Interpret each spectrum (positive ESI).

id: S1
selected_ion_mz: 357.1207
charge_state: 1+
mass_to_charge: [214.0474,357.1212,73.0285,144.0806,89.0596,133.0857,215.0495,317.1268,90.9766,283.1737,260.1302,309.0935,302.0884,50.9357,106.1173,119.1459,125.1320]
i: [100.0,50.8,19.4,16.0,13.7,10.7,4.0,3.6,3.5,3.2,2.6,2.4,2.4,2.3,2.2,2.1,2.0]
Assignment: Ranked ion formulas (unconfirmed): C15H22N2O6P+ (74% of fragment height). Fragments with one fitting formula: 144.0806 C10H10N+, 89.0596 C4H9O2+, 73.0285 C3H5O2+. Retention 208 s.

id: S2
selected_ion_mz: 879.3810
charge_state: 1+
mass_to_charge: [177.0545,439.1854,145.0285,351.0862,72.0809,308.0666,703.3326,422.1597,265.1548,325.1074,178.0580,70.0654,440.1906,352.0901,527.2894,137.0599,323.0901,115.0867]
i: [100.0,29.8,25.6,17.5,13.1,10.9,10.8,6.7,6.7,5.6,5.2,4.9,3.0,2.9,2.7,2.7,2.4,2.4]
ann: ["C10H9O3+","C24H27N2O6+","C9H5O2+",null,"C4H10N+","C16H10N3O4+","C38H47N4O9+","C24H24NO6+","C14H21N2O3+",null,null,"C4H8N+",null,null,null,null,null,null]
Assignment: C48H55N4O12+; most likely C48H54N4O12 as [M+H]+. No structure assigned. Retention 187 s.

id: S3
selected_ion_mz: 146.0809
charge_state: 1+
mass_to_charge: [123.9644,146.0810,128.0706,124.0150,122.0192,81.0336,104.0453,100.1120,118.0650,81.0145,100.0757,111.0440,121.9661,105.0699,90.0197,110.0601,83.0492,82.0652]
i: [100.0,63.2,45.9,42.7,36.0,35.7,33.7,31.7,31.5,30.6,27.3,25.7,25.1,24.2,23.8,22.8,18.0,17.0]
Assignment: Ion formula probably C6H12NO3+. Retention 223 s.

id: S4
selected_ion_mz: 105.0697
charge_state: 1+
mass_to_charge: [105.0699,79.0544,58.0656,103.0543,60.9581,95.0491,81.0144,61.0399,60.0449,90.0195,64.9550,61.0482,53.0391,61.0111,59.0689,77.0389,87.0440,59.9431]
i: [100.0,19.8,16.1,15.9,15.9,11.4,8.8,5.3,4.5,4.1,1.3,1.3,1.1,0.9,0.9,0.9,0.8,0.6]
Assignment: Ion formula probably C8H9+. This scan alone may not settle the call. Retention 225 s.

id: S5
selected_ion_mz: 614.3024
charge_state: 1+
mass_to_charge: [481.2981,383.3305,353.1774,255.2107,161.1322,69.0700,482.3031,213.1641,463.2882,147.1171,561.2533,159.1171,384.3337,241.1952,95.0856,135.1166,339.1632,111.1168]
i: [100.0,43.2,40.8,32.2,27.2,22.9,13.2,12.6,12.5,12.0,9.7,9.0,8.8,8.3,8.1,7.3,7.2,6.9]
ann: ["C23H45O10+",null,null,"C19H27+","C12H17+","C5H9+",null,"C16H21+","C23H43O9+","C11H15+","C27H45O8S2+","C12H15+",null,"C18H25+","C7H11+","C10H15+","C14H27O9+","C8H15+"]
Assignment: C27H52NO10S2+; most likely C27H48O10S2 as [M+NH4]+. No structure assigned. Likely class: Steroids and steroid derivatives. Retention 209 s.

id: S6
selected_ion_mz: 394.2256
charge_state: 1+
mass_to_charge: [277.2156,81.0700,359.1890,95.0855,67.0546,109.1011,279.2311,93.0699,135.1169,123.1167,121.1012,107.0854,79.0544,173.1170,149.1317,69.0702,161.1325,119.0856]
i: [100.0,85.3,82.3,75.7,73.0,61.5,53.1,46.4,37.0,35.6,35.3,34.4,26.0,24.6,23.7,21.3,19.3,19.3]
ann: [null,"C6H9+","C18H31O5S+","C7H11+","C5H7+","C8H13+",null,"C7H9+","C10H15+","C9H15+","C9H13+","C8H11+","C6H7+","C9H17O3+","C11H17+","C5H9+","C12H17+","C9H11+"]
Assignment: C18H36NO6S+; most likely C18H32O6S as [M+NH4]+. No structure assigned. Likely class: Fatty Acyls. Retention 189 s.

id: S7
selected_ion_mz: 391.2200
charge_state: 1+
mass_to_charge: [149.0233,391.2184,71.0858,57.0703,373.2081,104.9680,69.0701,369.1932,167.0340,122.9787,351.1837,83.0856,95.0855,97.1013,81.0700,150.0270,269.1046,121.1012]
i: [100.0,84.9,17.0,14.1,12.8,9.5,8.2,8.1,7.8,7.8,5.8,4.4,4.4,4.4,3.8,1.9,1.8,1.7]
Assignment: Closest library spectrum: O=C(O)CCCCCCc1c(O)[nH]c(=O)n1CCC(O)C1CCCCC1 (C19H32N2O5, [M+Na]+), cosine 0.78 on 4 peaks; too weak to name it. Ranked ion formulas (unconfirmed): C19H32N2NaO5+ (77% of fragment height); C21H31N2O5+ (70% of fragment height). Fragments with one fitting formula: 71.0858 C5H11+, 69.0701 C5H9+, 57.0703 C4H9+. Retention 234 s.

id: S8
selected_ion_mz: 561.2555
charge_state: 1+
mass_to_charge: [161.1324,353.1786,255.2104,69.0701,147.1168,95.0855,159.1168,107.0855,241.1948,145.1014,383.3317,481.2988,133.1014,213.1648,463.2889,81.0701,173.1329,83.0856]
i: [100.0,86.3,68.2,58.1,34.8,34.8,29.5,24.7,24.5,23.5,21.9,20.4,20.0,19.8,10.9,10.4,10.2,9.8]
ann: ["C12H17+","C19H29O4S+","C19H27+","C5H9+","C11H15+","C7H11+","C12H15+","C8H11+","C18H25+","C11H13+",null,"C27H45O5S+","C10H13+","C16H21+","C27H43O4S+","C6H9+","C13H17+","C6H11+"]
Assignment: Ion formula probably C27H45O8S2+. Likely class: Steroids and steroid derivatives. Retention 201 s.

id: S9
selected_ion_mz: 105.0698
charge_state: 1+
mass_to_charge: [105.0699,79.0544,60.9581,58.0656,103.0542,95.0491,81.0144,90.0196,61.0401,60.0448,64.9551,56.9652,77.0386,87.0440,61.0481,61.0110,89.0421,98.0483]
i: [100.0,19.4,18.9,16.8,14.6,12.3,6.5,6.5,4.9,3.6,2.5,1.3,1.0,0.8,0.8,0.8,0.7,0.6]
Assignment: Ion formula probably C8H9+. May be an in-source fragment. Retention 202 s.

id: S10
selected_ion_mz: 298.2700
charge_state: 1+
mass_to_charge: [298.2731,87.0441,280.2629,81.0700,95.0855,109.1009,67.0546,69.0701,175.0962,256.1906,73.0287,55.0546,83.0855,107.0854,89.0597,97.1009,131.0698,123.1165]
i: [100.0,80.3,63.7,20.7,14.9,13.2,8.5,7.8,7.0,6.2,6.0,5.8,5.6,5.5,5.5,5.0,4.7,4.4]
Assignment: Fragments with one fitting formula: 97.1009 C7H13+, 95.0855 C7H11+, 89.0597 C4H9O2+, 87.0441 C4H7O2+, 83.0855 C6H11+, 81.0700 C6H9+, 73.0287 C3H5O2+, 69.0701 C5H9+, 67.0546 C5H7+, 55.0546 C4H7+. Retention 205 s.

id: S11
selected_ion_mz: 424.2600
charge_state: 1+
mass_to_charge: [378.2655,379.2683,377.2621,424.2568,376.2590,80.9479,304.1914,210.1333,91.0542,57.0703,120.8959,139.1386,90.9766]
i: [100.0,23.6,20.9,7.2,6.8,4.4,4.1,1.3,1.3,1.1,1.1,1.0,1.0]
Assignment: Ranked ion formulas (unconfirmed): C23H39NO4P+ (66% of fragment height). Retention 224 s.

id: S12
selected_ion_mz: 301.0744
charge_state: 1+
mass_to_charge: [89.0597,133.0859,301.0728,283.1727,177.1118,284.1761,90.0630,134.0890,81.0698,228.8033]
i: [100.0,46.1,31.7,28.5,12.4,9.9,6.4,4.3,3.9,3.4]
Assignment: Ion formula C18H15NaOP+; adduct and structure open. Another ion of the same compound would help confirm this. Some main peaks are unassigned, so the spectrum may be mixed. Retention 202 s.

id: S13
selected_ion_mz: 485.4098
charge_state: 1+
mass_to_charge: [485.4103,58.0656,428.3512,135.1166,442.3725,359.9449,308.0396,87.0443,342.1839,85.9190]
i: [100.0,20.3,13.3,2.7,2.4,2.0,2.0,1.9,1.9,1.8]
ann: ["C31H53N2O2+ precursor","C3H8N+","C28H46NO2+","C10H15+",null,null,null,"C4H7O2+",null,null]
Assignment: Ion formula probably C31H53N2O2+. Retention 200 s.

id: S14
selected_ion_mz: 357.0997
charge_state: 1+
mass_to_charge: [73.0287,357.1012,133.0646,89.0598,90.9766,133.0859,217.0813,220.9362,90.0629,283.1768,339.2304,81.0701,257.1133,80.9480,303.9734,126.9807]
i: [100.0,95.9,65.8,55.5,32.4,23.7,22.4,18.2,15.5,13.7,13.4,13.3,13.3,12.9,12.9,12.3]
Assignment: Fragments with one fitting formula: 133.0859 C6H13O3+, 89.0598 C4H9O2+, 81.0701 C6H9+, 73.0287 C3H5O2+. Commonly read as 133.0859 (polyethylene glycol unit), 89.0598 (polyethylene glycol unit), though other structures fit. Retention 238 s.

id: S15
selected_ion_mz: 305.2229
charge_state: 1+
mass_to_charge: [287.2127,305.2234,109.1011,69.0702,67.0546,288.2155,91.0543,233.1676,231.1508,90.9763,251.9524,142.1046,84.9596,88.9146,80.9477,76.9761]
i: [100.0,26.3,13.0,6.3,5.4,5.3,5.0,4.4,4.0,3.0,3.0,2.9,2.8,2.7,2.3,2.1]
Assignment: Ranked ion formulas (unconfirmed): C16H34O3P+ (64% of fragment height); C18H29N2O2+ (54% of fragment height). If right, neutral C16H33O3P, [M+H]+. If C16H34O3P+: main product ions: 109.1011 C8H13+, 91.0543 C7H7+, 69.0702 C5H9+, 67.0546 C5H7+. Neutral losses: H2O to 287.2127. Retention 246 s.

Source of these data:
Source given for the study: environmental samples
MS platform: Q Exactive
Preparation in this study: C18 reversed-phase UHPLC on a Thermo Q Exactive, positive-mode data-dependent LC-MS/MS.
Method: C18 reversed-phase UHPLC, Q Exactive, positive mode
Project: EMP 500 Metabolomics
Keywords: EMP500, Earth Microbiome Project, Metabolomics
